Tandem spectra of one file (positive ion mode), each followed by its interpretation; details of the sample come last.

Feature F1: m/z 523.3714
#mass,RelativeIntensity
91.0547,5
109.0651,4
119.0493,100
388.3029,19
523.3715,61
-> Ranked ion formulas (unconfirmed): C33H51N2OS+ (score 0.17, explains 94%). Observed at 776 s.

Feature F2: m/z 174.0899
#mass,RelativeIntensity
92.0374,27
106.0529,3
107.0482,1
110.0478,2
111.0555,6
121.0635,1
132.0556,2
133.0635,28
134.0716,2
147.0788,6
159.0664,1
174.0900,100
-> Precursor loses HCN to 147.0788. By mass alone: 159.0664 C8H7N4+, 134.0716 C7H8N3+, 132.0556 C7H6N3+. Observed at 777 s.

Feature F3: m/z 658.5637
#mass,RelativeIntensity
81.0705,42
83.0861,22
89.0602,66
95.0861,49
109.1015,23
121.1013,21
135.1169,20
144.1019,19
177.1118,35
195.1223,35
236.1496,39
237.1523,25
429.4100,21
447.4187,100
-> Best ion formula, uncertain: C38H76NO7+. (p = 0.74). Observed at 778 s.
Peak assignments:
  m/z 237.1523 C17H19N+•
  m/z 236.1496 C10H22NO5+
  m/z 195.1223 C8H19O5+
  m/z 135.1169 C10H15+
  m/z 109.1015 C8H13+
  m/z 95.0861 C7H11+
  m/z 83.0861 C6H11+
  m/z 81.0705 C6H9+

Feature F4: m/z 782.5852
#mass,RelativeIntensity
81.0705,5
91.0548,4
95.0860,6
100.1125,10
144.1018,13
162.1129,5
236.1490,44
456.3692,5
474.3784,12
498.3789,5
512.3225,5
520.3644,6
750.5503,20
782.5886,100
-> By mass alone: 162.1129 C7H16NO3+, 144.1018 C7H14NO2+, 100.1125 C6H14N+, 95.0860 C7H11+, 91.0548 C7H7+, 81.0705 C6H9+. Observed at 779 s.

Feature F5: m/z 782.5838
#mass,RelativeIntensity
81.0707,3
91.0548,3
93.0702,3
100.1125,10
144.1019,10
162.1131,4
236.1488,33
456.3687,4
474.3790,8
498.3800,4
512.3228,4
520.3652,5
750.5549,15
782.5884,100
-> By mass alone: 162.1131 C7H16NO3+, 144.1019 C7H14NO2+, 100.1125 C6H14N+, 93.0702 C7H9+, 91.0548 C7H7+. Observed at 779 s.

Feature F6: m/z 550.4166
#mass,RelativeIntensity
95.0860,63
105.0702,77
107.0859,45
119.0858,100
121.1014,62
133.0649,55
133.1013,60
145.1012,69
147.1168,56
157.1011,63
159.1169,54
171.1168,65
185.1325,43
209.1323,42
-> By mass alone: 171.1168 C13H15+, 159.1169 C12H15+, 157.1011 C12H13+, 147.1168 C11H15+, 145.1012 C11H13+, 133.1013 C10H13+, 119.0858 C9H11+, 107.0859 C8H11+, 105.0702 C8H9+, 95.0860 C7H11+. Observed at 783 s.

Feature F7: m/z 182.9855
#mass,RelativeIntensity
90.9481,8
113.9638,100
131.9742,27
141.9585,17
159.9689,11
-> Likely inorganic or metal-containing ion. (p = 0.80). Observed at 787 s.

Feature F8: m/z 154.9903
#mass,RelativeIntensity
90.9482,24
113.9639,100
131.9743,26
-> Likely inorganic or metal-containing ion. (p = 0.80). Observed at 788 s.

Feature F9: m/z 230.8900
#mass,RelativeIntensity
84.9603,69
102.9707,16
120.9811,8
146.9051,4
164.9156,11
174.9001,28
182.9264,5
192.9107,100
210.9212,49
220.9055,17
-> Likely inorganic or metal-containing ion. (p = 0.80). Observed at 790 s.

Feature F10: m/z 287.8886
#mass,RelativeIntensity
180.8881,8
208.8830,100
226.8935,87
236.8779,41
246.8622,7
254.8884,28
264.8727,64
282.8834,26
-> Likely inorganic or metal-containing ion. (p = 0.80). Observed at 794 s.

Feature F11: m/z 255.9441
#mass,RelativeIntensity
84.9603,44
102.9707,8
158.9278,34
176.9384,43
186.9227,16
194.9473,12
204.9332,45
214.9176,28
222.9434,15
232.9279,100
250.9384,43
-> Likely inorganic or metal-containing ion. (p = 0.80). Observed at 795 s.

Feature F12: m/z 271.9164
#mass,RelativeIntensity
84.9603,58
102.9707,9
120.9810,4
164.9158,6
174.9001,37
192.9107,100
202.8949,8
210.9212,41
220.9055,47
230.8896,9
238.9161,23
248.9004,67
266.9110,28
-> Likely inorganic or metal-containing ion. (p = 0.80). Observed at 795 s.

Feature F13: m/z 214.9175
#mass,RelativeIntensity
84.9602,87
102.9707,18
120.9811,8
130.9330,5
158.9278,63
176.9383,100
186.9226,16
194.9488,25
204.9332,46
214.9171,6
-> Likely inorganic or metal-containing ion. (p = 0.80). Observed at 795 s.

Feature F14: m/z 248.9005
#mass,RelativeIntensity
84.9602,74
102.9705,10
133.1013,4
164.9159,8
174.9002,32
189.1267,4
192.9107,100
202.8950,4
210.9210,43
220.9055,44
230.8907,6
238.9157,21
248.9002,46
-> Likely inorganic or metal-containing ion. (p = 0.80). Observed at 796 s.

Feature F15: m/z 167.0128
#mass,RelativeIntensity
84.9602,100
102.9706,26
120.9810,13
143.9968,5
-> Likely inorganic or metal-containing ion. (p = 0.80). Observed at 796 s.

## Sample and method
Source given for the study: environmental samples
Instrument: Q Exactive
Preparation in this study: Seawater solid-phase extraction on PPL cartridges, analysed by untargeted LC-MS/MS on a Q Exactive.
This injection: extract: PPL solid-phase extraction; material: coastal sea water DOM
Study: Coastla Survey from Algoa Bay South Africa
